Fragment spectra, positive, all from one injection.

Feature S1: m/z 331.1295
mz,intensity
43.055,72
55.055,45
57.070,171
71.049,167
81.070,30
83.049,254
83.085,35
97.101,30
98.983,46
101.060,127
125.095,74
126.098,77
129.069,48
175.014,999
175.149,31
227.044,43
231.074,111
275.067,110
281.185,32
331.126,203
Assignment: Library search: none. Ranked ion formulas (unconfirmed): C15H24O6P+ (score 0.61, explains 71%); C20H20NaO3+ (score 0.11, explains 71%). The first would be C15H23O6P as [M+H]+. Under C15H24O6P+: peaks explained: 175.014 C6H8O4P+, 83.049 C5H7O+. Precursor loses C4H8 to 275.067.

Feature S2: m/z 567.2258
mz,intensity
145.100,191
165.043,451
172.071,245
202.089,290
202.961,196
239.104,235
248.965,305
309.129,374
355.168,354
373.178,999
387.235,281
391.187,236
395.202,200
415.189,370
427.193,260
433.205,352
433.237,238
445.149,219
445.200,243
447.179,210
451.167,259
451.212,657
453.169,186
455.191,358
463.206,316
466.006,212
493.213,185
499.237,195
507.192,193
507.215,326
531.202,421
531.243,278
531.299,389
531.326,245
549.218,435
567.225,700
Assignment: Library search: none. Formula: undetermined. By mass alone: 172.071 C6H10N3O3+, 145.100 C11H13+.

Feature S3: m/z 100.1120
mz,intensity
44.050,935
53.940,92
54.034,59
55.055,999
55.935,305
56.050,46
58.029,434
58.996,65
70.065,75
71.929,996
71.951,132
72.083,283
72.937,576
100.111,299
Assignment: Peaks explained: 55.055 C4H7+, 44.050 C2H6N+. C6H14N+; most likely C6H13N as [M+H]+. No structure assigned. Some main peaks are unassigned, so the spectrum may be mixed.

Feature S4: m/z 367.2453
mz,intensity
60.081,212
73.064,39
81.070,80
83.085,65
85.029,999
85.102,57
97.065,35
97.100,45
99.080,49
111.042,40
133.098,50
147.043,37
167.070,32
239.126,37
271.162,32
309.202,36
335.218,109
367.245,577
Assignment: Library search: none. Formula: undetermined. Precursor loses CH4O to 335.218. By mass alone: 85.102 C6H13+, 85.029 C4H5O2+, 83.085 C6H11+, 81.070 C6H9+, 60.081 C3H10N+.

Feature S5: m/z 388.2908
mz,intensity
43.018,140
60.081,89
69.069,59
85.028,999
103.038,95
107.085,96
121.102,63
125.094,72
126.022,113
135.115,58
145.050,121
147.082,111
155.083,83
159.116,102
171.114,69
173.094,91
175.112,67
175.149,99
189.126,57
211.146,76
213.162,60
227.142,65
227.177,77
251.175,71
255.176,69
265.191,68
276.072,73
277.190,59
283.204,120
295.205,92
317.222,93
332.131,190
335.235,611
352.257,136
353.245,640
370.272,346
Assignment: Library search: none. Formula: undetermined. By mass alone: 159.116 C12H15+, 107.085 C8H11+, 103.038 C4H7O3+, 85.028 C4H5O2+, 43.018 C2H3O+.

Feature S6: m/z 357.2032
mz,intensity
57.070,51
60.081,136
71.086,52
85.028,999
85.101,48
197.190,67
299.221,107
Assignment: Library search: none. Formula: undetermined. By mass alone: 85.028 C4H5O2+, 71.086 C5H11+, 57.070 C4H9+.

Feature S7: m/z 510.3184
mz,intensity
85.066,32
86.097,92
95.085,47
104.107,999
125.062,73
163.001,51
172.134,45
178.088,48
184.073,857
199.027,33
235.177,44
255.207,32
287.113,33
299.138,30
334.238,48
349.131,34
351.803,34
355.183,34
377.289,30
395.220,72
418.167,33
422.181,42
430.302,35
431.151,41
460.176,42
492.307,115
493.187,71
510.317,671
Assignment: Assigned ions: 184.073 C5H15NO4P+, 104.107 C5H14NO+. Tentatively the lipid LPC 16:1;O (C24H48NO8P, [M+H]+). (p = 0.78).

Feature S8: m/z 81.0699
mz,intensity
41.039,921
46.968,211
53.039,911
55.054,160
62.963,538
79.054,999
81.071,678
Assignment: Peaks explained: 55.054 C4H7+, 53.039 C4H5+, 41.039 C3H5+. Best ion formula, uncertain: C6H9+. (p = 0.73).

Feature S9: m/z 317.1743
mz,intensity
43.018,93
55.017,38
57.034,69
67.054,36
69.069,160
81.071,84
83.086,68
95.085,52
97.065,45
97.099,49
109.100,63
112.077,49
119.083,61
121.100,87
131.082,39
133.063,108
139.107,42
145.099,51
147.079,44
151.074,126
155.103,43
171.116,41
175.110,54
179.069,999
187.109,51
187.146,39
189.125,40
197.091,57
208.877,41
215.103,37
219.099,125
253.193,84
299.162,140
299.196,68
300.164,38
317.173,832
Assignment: Ion formula C19H25O4+; adduct and structure open. A better scan would help confirm this. (p = 0.92).

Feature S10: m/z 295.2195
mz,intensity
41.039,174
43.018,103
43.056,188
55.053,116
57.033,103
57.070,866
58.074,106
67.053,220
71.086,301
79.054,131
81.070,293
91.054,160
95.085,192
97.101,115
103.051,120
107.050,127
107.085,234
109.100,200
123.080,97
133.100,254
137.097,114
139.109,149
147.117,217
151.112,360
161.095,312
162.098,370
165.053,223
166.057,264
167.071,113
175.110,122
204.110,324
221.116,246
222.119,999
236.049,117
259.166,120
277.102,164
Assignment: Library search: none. Formula: undetermined. By mass alone: 107.085 C8H11+, 81.070 C6H9+, 71.086 C5H11+, 67.053 C5H7+, 57.070 C4H9+.

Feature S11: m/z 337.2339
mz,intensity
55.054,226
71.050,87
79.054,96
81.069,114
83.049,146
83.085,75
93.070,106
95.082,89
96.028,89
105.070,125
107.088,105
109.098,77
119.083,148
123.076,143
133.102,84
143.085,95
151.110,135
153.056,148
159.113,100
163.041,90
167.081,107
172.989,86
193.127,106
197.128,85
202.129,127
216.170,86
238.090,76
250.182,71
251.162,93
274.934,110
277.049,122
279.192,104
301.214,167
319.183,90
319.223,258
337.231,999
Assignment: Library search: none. Formula: undetermined. Precursor loses H2O to 319.223, 2 H2O to 301.214. By mass alone: 105.070 C8H9+, 83.085 C6H11+, 83.049 C5H7O+, 79.054 C6H7+, 55.054 C4H7+.

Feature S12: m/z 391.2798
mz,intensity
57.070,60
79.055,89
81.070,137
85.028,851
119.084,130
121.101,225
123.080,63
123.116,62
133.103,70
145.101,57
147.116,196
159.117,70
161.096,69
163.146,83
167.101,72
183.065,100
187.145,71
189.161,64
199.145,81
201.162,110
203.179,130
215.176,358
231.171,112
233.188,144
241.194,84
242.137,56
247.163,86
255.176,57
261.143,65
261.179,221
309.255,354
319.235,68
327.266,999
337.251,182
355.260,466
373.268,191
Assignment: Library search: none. Formula: undetermined. Precursor loses H2O to 373.268. By mass alone: 147.116 C11H15+, 121.101 C9H13+, 85.028 C4H5O2+, 81.070 C6H9+, 79.055 C6H7+.

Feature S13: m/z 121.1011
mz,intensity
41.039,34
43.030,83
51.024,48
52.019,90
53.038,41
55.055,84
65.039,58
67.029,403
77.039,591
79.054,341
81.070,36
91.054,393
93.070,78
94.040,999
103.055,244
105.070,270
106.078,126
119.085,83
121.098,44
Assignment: Ion formula C9H13+; adduct and structure open. (p = 1.00).

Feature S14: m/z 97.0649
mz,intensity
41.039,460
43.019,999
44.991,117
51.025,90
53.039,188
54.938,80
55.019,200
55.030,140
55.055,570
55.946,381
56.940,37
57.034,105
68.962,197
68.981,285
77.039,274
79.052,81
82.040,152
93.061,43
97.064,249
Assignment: Best ion formula, uncertain: C6H9O+. This spectrum alone may not be enough to confirm it. (p = 0.72).

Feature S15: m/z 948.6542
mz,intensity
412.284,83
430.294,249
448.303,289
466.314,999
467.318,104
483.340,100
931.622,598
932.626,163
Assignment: Tentatively glycocholic acid, CC(CCC(=O)NCC(=O)O)C1CCC2C3C(O)CC4CC(O)CCC4(C)C3CC(O)C12C (C26H43NO6, [2M+NH4]+). This ion alone may not settle the call. (p = 0.58).

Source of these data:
Sample origin: Homo sapiens
Instrument: 6545 Q-TOF LC/MS
Data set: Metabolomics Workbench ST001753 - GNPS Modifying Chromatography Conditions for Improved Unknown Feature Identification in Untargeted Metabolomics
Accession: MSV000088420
